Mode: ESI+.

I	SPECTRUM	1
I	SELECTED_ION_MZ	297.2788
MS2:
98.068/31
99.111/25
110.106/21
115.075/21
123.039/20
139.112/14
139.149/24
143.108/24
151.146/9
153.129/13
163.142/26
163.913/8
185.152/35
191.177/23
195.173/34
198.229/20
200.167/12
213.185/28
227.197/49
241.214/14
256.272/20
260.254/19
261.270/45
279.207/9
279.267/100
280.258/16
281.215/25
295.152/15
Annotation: Losses from the precursor: H2O to 279.267. Fragments: 279.267 C19H35O+, 213.185 C13H25O2+, 195.173 C13H23O+, 185.152 C11H21O2+. Probably FA 19:1, C19H36O2, as [M+H]+. Much of the strong signal is not assigned to this ion. Eluted at 8.0 min.

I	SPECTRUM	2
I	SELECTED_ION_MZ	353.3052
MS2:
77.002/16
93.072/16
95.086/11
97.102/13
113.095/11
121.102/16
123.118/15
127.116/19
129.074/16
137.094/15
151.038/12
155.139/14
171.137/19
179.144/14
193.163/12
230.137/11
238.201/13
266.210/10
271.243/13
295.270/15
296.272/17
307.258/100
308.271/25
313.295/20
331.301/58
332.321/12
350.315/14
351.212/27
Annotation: Ion formula probably C22H41O3+. A better scan would help confirm this. Much of the strong signal is not assigned to this ion. Eluted at 8.0 min.

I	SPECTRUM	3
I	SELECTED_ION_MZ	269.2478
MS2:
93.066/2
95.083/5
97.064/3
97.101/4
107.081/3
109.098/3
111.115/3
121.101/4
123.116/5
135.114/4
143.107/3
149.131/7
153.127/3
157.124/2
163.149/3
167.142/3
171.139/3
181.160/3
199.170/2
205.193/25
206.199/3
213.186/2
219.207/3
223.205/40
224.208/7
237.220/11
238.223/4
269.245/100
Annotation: Losses from the precursor: C2H6O to 223.205. Probably FA 15:1 ethyl ester, C17H32O2, as [M+H]+. A better scan would help confirm this. (p = 0.70). Eluted at 8.1 min.

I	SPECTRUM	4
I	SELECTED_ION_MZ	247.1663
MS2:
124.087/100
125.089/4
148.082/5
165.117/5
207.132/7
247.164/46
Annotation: Ion formula probably C12H19N6+. (p = 0.70). Eluted at 8.1 min.

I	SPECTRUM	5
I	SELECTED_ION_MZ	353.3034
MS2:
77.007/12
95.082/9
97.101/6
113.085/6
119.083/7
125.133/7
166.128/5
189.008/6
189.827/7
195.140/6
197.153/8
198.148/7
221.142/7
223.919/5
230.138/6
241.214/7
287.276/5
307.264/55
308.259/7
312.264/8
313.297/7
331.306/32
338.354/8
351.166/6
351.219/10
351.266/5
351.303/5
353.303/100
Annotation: Ion formula probably C22H41O3+. A better scan would help confirm this. Eluted at 8.1 min.

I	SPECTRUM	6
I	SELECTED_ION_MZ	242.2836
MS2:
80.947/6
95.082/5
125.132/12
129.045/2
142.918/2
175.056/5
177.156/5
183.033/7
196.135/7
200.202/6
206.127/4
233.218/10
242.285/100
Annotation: Ion formula C16H36N+; adduct and structure open. Eluted at 8.1 min.

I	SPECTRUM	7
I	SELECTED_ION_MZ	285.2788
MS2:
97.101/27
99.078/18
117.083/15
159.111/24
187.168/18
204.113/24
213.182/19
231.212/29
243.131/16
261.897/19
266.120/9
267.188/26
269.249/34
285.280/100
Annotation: C18H37O2+; most likely C18H36O2 as [M+H]+. No structure assigned. Eluted at 8.1 min.

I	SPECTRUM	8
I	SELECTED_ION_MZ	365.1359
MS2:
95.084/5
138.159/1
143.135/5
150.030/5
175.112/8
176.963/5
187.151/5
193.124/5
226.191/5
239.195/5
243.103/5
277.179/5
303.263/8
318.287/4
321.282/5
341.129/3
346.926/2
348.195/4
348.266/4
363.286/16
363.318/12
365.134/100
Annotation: Ion formula probably C20H22NaO5+. A better scan would help confirm this. Eluted at 8.2 min.

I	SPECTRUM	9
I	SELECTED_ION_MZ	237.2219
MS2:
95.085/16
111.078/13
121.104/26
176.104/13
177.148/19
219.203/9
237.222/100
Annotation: Ion formula C16H29O+; adduct and structure open. A better scan would help confirm this. Eluted at 8.2 min.

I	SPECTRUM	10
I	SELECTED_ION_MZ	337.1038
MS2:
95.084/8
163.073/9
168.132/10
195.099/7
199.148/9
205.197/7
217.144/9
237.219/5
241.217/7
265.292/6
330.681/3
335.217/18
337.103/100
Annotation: Ion formula probably C18H18NaO5+. A better scan would help confirm this. Eluted at 8.2 min.

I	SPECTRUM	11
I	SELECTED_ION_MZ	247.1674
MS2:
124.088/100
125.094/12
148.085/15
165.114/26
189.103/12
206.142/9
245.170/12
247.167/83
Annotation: Ion formula probably C12H19N6+. A better scan would help confirm this. (p = 0.87). Eluted at 8.2 min.

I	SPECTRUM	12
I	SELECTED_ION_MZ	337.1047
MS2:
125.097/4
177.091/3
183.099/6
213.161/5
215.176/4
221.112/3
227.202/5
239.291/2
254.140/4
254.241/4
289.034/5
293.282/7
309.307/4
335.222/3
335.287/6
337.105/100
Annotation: Ion formula probably C18H18NaO5+. A better scan would help confirm this. Eluted at 8.2 min.

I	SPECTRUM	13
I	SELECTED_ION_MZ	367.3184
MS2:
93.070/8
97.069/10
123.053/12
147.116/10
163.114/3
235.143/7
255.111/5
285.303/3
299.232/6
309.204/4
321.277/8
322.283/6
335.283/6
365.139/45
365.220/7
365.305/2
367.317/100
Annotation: Losses from the precursor: C2H6O to 321.277. Fragments with one fitting formula: 93.070 C7H9+. Eluted at 8.2 min.

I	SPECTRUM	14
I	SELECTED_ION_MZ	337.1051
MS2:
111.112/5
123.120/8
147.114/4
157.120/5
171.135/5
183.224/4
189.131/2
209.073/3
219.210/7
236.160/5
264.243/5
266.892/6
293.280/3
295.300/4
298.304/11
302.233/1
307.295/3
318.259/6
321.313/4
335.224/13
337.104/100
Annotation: Ion formula probably C18H18NaO5+. A better scan would help confirm this. Eluted at 8.3 min.

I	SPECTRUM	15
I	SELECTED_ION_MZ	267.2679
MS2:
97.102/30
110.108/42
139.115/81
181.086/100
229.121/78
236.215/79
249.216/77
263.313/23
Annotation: Ion formula probably C18H35O+. Eluted at 8.3 min.

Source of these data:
Source: Homo sapiens
MS platform: maXis
Preparation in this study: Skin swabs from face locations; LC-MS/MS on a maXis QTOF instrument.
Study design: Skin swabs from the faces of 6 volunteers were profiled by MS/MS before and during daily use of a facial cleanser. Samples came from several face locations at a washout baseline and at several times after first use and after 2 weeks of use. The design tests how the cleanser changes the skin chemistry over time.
Treatment: Colgate facial cleanser
Material: facial skin swab
Time: day 14, 24 hours after use
Project: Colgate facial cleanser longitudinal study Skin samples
